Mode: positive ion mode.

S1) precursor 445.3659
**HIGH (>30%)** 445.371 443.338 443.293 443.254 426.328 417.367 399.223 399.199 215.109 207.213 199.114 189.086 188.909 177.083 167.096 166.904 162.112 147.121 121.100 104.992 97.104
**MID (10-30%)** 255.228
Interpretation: Tentative composition C29H49O3+. A better scan would help confirm this. Observed at 9.0 min.

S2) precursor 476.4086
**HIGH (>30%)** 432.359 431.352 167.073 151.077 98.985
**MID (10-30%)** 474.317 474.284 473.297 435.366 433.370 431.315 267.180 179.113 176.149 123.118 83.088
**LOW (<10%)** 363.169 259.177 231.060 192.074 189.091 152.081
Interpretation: Tentative composition C30H54NO3+. Observed at 9.2 min.

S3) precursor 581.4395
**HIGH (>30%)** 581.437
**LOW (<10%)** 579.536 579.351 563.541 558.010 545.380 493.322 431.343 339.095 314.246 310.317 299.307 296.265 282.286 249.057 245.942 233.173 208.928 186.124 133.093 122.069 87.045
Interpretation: Tentative composition C32H62NaO7+. This ion alone may not settle the call. Observed at 9.2 min.

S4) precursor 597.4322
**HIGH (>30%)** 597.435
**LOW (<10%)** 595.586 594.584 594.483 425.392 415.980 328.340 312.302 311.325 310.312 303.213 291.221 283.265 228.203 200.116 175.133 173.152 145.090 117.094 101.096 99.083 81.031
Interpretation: Tentative composition C32H62NaO8+. This ion alone may not settle the call. Observed at 8.8 min.

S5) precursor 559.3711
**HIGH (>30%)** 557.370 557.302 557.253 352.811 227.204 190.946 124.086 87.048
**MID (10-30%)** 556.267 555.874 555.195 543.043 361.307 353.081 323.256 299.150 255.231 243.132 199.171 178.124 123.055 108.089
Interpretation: Low-mass fragments fit 124.086 C6H10N3+. Observed at 9.2 min.

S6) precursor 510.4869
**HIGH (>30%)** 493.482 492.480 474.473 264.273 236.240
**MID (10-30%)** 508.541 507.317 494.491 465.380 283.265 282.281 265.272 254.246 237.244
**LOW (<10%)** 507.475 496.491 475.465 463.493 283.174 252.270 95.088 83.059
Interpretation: The ion is C32H64NO3+. A better scan would help confirm this. Observed at 9.3 min.

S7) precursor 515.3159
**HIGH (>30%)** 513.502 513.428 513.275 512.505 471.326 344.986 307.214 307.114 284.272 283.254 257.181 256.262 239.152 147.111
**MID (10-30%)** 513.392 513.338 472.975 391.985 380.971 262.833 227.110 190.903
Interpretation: Mass differences fit CO2 to 471.326. Observed at 9.6 min.

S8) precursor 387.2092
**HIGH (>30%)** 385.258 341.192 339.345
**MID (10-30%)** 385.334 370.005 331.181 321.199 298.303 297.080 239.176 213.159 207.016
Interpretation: Tentative composition C22H31N2O2S+. Observed at 9.3 min.

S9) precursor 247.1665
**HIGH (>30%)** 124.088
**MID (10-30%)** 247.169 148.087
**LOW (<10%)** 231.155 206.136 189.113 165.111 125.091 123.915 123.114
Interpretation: Tentative composition C12H19N6+. A better scan would help confirm this. Observed at 9.6 min.

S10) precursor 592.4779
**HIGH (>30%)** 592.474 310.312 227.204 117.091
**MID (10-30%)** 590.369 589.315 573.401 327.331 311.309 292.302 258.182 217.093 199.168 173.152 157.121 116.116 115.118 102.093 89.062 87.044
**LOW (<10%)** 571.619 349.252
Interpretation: Tentative composition C32H66NO8+. A better scan would help confirm this. Observed at 8.8 min.

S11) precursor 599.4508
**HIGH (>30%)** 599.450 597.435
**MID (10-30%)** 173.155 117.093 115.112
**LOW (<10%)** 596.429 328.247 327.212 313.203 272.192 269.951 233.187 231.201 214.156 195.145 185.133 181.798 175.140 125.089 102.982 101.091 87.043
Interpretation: Tentative composition C32H64NaO8+. This ion alone may not settle the call. Observed at 8.7 min.

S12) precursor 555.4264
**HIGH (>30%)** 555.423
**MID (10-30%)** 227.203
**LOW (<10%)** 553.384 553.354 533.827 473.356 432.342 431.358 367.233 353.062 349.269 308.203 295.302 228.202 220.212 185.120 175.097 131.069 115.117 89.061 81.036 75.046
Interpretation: Tentative composition C30H60NaO7+. A better scan would help confirm this. Observed at 8.7 min.

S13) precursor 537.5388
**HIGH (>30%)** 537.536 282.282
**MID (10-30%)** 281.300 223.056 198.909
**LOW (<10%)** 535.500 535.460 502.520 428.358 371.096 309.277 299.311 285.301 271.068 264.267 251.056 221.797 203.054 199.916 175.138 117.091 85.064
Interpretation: Tentative composition C34H69N2O2+. A better scan would help confirm this. Some main peaks are unassigned, so the spectrum may be mixed. Observed at 9.0 min.

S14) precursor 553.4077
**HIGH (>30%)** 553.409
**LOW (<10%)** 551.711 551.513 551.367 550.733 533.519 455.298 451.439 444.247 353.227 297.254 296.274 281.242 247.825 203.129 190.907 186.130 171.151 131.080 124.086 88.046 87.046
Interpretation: Tentative composition C30H58NaO7+. A better scan would help confirm this. Observed at 8.8 min.

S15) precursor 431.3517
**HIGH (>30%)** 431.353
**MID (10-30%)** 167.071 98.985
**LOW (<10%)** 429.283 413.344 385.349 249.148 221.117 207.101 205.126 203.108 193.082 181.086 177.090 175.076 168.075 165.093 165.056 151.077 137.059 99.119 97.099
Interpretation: Tentative composition C28H47O3+. A better scan would help confirm this. Observed at 9.1 min.

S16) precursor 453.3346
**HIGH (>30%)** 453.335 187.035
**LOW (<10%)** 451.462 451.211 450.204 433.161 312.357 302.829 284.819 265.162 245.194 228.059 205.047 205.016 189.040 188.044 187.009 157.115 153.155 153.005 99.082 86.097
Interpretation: Tentative composition C30H45O3+. A better scan would help confirm this. Observed at 9.1 min.

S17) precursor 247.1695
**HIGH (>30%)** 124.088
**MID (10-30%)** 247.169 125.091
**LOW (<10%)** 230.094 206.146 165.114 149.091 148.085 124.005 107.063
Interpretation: Tentative composition C16H23O2+. A better scan would help confirm this. Observed at 9.5 min.

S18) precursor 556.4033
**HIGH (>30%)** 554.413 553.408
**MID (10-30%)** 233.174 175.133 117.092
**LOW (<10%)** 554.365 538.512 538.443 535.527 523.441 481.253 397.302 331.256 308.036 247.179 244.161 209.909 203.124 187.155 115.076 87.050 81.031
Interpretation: Low-mass fragments fit 117.092 C6H13O2+, 115.076 C6H11O2+. Observed at 8.8 min.

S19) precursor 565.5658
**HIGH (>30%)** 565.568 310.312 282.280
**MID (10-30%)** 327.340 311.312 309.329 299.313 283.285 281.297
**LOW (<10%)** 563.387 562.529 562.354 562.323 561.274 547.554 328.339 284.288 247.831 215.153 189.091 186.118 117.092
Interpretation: The ion is C36H73N2O2+. A better scan would help confirm this. Observed at 8.9 min.

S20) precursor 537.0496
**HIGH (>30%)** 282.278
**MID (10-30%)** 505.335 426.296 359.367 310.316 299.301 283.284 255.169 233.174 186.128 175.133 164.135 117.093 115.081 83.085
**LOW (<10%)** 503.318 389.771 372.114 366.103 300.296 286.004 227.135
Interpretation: Low-mass fragments fit 83.085 C6H11+. Observed at 8.7 min.

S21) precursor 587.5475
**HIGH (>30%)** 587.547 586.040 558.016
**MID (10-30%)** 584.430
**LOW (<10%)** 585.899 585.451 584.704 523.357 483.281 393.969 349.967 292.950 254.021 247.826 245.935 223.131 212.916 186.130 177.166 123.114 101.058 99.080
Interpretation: Tentative composition C36H72N2NaO2+. This ion alone may not settle the call. Observed at 8.9 min.

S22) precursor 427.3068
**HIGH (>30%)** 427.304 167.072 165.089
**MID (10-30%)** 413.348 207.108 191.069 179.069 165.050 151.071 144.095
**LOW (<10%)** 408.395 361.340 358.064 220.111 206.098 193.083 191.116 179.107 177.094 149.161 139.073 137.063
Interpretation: Unassigned. Observed at 9.1 min.

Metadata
Source: Homo sapiens
MS platform: maXis impact HD
Preparation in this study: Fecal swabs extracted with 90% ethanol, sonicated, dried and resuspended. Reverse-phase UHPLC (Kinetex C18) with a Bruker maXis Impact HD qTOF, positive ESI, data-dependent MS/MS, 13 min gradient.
Material: stool (fecal swab)
Method: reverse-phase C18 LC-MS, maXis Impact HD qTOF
Extract: 90% ethanol-water
Title: American Gut Phase 1 - Metabolomics
Accession: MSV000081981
